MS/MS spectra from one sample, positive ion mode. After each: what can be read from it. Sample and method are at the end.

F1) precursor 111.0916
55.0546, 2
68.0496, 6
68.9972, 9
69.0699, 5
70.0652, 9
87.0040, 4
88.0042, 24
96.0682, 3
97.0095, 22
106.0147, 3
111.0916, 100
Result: Ion formula probably C6H11N2+. Retention 43.1 min.

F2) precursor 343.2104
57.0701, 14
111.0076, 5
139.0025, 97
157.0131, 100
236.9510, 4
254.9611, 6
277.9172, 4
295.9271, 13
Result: Tentatively tributyl (Z)-prop-1-ene-1,2,3-tricarboxylate, CCCCOC(=O)C=C(CC(=O)OCCCC)C(=O)OCCCC or a related isomer (C18H30O6, [M+H]+). Retention 43.1 min.
Peak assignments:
  57.0701 = C4H9+
  111.0076 = C5H3O3+
  157.0131 = C6H5O5+

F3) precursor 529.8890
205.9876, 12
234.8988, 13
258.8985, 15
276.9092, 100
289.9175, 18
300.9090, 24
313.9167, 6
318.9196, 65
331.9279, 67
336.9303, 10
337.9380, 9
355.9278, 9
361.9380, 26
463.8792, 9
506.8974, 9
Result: Reads as inorganic or metal-containing ion. Retention 43.2 min.

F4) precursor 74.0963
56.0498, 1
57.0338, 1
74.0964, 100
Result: Ion formula probably C4H12N+. Retention 43.3 min.

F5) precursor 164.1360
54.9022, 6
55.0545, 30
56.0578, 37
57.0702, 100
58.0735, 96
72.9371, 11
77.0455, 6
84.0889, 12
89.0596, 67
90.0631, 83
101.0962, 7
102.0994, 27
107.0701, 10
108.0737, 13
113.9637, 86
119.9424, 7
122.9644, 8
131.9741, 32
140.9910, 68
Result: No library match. Formula: undetermined. Mass differences fit C4H8 to 108.0737. Retention 43.3 min.

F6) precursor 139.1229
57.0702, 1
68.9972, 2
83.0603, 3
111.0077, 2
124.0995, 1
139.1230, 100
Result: Ion formula probably C8H15N2+. Retention 43.3 min.
Possible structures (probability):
  5-tert-butyl-2-methyl-1H-imidazole, Cc1ncc(C(C)(C)C)[nH]1 as [M+H]+: 0.07
  C4mim, CCCCn1cc[n+](C)c1 as [M]+: 0.03
  not listed: 0.90
Peak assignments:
  57.0702 = C4H9+ (C4H6N2 lost)
  83.0603 = C4H7N2+ (C4H8 lost)
  139.1230 = precursor

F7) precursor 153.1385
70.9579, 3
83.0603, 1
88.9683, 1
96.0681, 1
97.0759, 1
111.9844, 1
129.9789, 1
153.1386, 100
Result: Composition C9H17N2+; not identified further. A better scan would help confirm this. Retention 43.3 min.

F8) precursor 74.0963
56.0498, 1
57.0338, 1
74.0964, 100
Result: Ion formula probably C4H12N+. Retention 43.4 min.

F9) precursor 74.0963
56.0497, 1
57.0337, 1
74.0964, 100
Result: Composition C4H12N+; not identified further. Retention 43.5 min.

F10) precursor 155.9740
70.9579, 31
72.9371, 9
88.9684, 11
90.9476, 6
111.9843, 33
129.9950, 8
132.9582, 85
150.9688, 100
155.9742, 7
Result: Reads as inorganic or metal-containing ion. Retention 43.5 min.

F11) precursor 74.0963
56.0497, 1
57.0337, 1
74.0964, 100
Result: Ion formula probably C4H12N+. Retention 43.6 min.

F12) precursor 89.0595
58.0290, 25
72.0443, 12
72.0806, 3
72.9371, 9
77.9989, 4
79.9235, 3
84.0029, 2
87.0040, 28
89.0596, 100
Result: Ion formula probably C4H9O2+. This ion alone may not settle the call. Retention 43.7 min.

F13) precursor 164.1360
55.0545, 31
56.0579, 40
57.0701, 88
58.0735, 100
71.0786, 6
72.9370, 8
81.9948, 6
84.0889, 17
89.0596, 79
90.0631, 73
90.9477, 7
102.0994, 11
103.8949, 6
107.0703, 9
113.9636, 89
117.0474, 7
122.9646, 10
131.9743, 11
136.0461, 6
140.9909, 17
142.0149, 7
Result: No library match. Formula: undetermined. Retention 43.8 min.

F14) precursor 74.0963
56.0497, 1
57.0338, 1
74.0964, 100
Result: Ion formula probably C4H12N+. Retention 43.8 min.

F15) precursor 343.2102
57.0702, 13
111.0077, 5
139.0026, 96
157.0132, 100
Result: Tentatively tributyl (Z)-prop-1-ene-1,2,3-tricarboxylate, CCCCOC(=O)C=C(CC(=O)OCCCC)C(=O)OCCCC or a related isomer (C18H30O6, [M+H]+). Retention 43.8 min.
Peak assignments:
  57.0702 = C4H9+
  111.0077 = C5H3O3+
  157.0132 = C6H5O5+

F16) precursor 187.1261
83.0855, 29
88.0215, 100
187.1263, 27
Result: Likely 3-cyclohexyl-1,1-dimethylthiourea, CN(C)C(=S)NC1CCCCC1 (C9H18N2S, [M+H]+). Retention 43.9 min.
Possible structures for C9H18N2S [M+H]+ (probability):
  3-cyclohexyl-1,1-dimethylthiourea, CN(C)C(=S)NC1CCCCC1: 0.75
  not listed: 0.25
Peak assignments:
  83.0855 = C6H11+ (*C1CCCCC1)
  88.0215 = C3H6NS+ (C6H13N lost)
  187.1263 = precursor

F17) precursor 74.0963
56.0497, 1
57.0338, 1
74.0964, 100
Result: Ion formula probably C4H12N+. Retention 43.9 min.

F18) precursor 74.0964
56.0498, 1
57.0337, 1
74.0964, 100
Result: Composition C4H12N+; not identified further. Retention 44.0 min.

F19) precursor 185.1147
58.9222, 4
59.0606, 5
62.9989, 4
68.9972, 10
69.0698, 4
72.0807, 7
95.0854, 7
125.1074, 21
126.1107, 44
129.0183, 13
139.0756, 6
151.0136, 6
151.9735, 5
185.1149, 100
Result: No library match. Formula: undetermined. Low-mass fragments fit 139.0756 C8H11O2+, 125.1074 C7H13N2+. Retention 44.0 min.

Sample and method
Source: Mus musculus
Acquired on: Thermo Exactive Plus Orbitrap
Material: bone marrow-derived macrophages
Time: 9 h
Treatment: cystine starvation plus LPS
Genotype: wild type
Method: HILIC, positive mode
Sample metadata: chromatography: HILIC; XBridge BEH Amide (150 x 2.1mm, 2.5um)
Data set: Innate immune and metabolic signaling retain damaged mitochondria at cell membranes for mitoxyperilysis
